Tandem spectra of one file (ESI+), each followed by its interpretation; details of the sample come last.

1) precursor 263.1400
strong (>30%): 70.065 [C4H8N+ (C10H11NO3 lost)] 86.096 [C5H12N+ (C9H7NO3 lost)] 104.053
medium (5-30%): 56.050 [C3H6N+] 150.058 188.071 [C11H10NO2+ (C3H9NO lost)] 215.139 263.142 [C14H19N2O3+ precursor]
weak (<5%): 61.011 69.070 84.081 132.081 132.102 [C6H14NO2+ (C8H5NO lost)] 136.076
-> Ion formula probably C14H19N2O3+. May be an in-source fragment. Elutes at 1.3 min.

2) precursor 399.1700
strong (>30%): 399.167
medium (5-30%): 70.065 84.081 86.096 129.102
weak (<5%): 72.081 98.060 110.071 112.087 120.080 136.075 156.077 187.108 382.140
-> Low-mass fragments fit 156.077 C6H10N3O2+, 112.087 C5H10N3+, 110.071 C5H8N3+, 86.096 C5H12N+, 84.081 C5H10N+, 72.081 C4H10N+, 70.065 C4H8N+. Ranked ion formulas (unconfirmed): C17H27N4O5S+ (score 0.32, explains 79%). Elutes at 1.2 min.

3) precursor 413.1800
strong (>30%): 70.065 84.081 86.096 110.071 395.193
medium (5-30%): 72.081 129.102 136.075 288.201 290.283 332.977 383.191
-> Low-mass fragments fit 110.071 C5H8N3+, 86.096 C5H12N+, 84.081 C5H10N+, 72.081 C4H10N+, 70.065 C4H8N+. Elutes at 1.1 min.

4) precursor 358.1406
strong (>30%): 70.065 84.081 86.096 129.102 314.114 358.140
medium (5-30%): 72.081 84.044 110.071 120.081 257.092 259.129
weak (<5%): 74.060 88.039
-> Low-mass fragments fit 110.071 C5H8N3+, 88.039 C3H6NO2+, 86.096 C5H12N+, 84.081 C5H10N+, 84.044 C4H6NO+, 74.060 C3H8NO+, 72.081 C4H10N+, 70.065 C4H8N+. Ranked ion formulas (unconfirmed): C13H25N3NaO5S+ (score 0.11, explains 93%). Elutes at 1.1 min.

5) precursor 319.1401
strong (>30%): 86.097 [C5H12N+] 130.065 [C9H8N+ (C6H11N3O4 lost)] 188.071 [C11H10NO2+ (C4H9N3O2 lost)] 285.087
medium (5-30%): 70.066 [C4H8N+] 84.081 [C5H10N+] 87.055 [C3H7N2O+] 129.102 146.060 [C9H8NO+ (C6H11N3O3 lost)] 159.091 [C10H11N2+ (C5H8N2O4 lost)] 205.097 [C11H13N2O2+ (C4H6N2O2 lost)] 243.076 [C13H11N2O3+ (C2H8N2O lost)] 260.102 [C13H14N3O3+ (C2H5NO lost)] 302.114 [C15H16N3O4+ (NH3 lost)]
-> Likely Asn-Trp, NC(=O)CC(N)C(=O)NC(Cc1c[nH]c2ccccc12)C(=O)O or a close isomer (C15H18N4O4, [M+H]+). Likely class: Carboxylic acids and derivatives. Elutes at 1.3 min.
Candidates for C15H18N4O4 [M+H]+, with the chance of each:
- Asn-Trp, NC(=O)CC(N)C(=O)NC(Cc1c[nH]c2ccccc12)C(=O)O, p=74%
- something else, p=26%

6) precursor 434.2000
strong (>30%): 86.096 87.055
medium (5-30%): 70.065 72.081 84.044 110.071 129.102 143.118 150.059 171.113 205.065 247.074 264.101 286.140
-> Low-mass fragments fit 171.113 C8H15N2O2+, 143.118 C7H15N2O+, 110.071 C5H8N3+, 87.055 C3H7N2O+, 86.096 C5H12N+, 84.044 C4H6NO+, 72.081 C4H10N+, 70.065 C4H8N+. Elutes at 1.2 min.

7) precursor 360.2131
strong (>30%): 72.081 [C4H10N+] 84.081 [C5H10N+] 86.096 [C5H12N+] 129.102 162.076 [C6H12NO4+ (C10H18N2O2 lost)] 171.150 [C9H19N2O+ (C7H11NO5 lost)]
medium (5-30%): 70.065 [C4H8N+] 84.045 [C4H6NO+] 110.072 [C5H8N3+] 144.066 [C6H10NO3+] 147.113 [C6H15N2O2+] 175.119 199.144 [C10H19N2O2+ (C6H11NO4 lost)] 199.180 [C11H23N2O+ (C5H7NO5 lost)]
-> [M+H]+ of C16H29N3O6; a weak lead is Val-Ile-Glu, CCC(C)C(NC(=O)C(N)C(C)C)C(=O)NC(CCC(=O)O)C(=O)O or something close to it. Elutes at 1.2 min.

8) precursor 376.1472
strong (>30%): 70.065 [C4H8N+] 84.081 [C5H10N+] 86.097 [C5H12N+] 129.102 162.076 [C6H12NO4+] 376.148 [C16H23N3NaO6+ precursor]
medium (5-30%): 72.081 [C4H10N+] 84.045 [C4H6NO+] 104.053 110.071 [C5H8N3+] 120.081 144.066 [C6H10NO3+] 187.144 [C9H19N2O2+ (C7H4NNaO4 lost)] 201.123 [C9H17N2O3+ (C7H6NNaO3 lost)]
-> Ion formula probably C16H23N3NaO6+. Another ion of the same compound would help confirm this. Elutes at 1.2 min.

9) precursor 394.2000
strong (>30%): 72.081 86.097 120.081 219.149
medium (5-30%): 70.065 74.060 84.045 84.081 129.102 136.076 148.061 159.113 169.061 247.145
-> Low-mass fragments fit 169.061 C7H9N2O3+, 159.113 C7H15N2O2+, 148.061 C5H10NO4+, 136.076 C8H10NO+, 86.097 C5H12N+, 84.081 C5H10N+, 84.045 C4H6NO+, 74.060 C3H8NO+, 72.081 C4H10N+, 70.065 C4H8N+. Ranked ion formulas (unconfirmed): C16H32N3O6S+ (score 0.38, explains 92%). Elutes at 1.2 min.

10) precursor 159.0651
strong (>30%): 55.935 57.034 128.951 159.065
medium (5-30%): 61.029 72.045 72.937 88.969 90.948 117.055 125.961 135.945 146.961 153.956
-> Ion formula probably C7H11O4+. May be an in-source fragment. Elutes at 1.3 min.

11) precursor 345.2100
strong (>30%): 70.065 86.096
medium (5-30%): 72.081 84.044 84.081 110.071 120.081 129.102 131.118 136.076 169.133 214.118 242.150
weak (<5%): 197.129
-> Low-mass fragments fit 136.076 C8H10NO+, 131.118 C6H15N2O+, 110.071 C5H8N3+, 86.096 C5H12N+, 84.081 C5H10N+, 84.044 C4H6NO+, 72.081 C4H10N+, 70.065 C4H8N+. Elutes at 1.2 min.

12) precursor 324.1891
strong (>30%): 70.065 [C4H8N+] 84.081 [C5H10N+] 86.096 [C5H12N+] 120.081 324.189 [C14H27N3NaO4+ precursor]
medium (5-30%): 72.081 [C4H10N+] 74.060 [C3H8NO+] 84.045 [C4H6NO+] 110.072 [C5H8N3+] 129.102 131.081 [C5H11N2O2+ (C9H16NNaO2 lost)] 136.076 [C8H10NO+ (C6H17N2NaO3 lost)] 159.077 [C6H11N2O3+ (C8H16NNaO lost)] 166.087 [C9H12NO2+ (C5H15N2NaO2 lost)]
-> Ion formula probably C14H27N3NaO4+. Elutes at 1.1 min.

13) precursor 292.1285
strong (>30%): 188.071 [C11H10NO2+ (C3H8N2O2 lost)] 205.097 [C11H13N2O2+ (C3H5NO2 lost)]
medium (5-30%): 60.045 [C2H6NO+] 70.065 [C4H8N+] 84.081 [C5H10N+] 86.097 [C5H12N+] 115.050 [C4H7N2O2+ (C10H11NO2 lost)] 129.102 130.065 [C9H8N+ (C5H10N2O4 lost)] 132.081 [C9H10N+ (C5H8N2O4 lost)] 146.060 [C9H8NO+ (C5H10N2O3 lost)] 159.092 [C10H11N2+ (C4H7NO4 lost)] 246.123 [C13H16N3O2+ (CH2O2 lost)] 292.130 [C14H18N3O4+ precursor]
-> Likely NC(CO)C(=O)NC(Cc1c[nH]c2ccccc12)C(=O)O or a close isomer (C14H17N3O4, [M+H]+). Likely class: Carboxylic acids and derivatives. Elutes at 1.2 min.
Candidates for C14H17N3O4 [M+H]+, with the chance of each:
- NC(CO)C(=O)NC(Cc1c[nH]c2ccccc12)C(=O)O, p=73%
- something else, p=27%

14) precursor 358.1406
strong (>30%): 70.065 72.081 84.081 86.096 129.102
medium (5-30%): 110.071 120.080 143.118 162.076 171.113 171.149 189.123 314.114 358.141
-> Low-mass fragments fit 171.113 C8H15N2O2+, 143.118 C7H15N2O+, 110.071 C5H8N3+, 86.096 C5H12N+, 84.081 C5H10N+, 72.081 C4H10N+, 70.065 C4H8N+. Elutes at 1.2 min.

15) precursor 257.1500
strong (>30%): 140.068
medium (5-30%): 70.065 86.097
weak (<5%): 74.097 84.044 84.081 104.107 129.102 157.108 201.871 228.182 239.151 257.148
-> Low-mass fragments fit 86.097 C5H12N+, 70.065 C4H8N+. Elutes at 1.3 min.

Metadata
Species: Mus musculus
Mass spectrometer: Q Exactive
Study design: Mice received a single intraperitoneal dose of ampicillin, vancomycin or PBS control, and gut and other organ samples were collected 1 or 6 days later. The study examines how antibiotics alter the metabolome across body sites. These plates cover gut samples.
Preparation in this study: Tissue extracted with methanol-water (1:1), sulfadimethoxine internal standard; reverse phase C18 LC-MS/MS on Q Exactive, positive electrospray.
Sample: method: reverse phase C18, positive ESI, Q Exactive; extract: methanol-water (1:1); material: stomach
Title: ABX 3D Mouse Plates 1-16
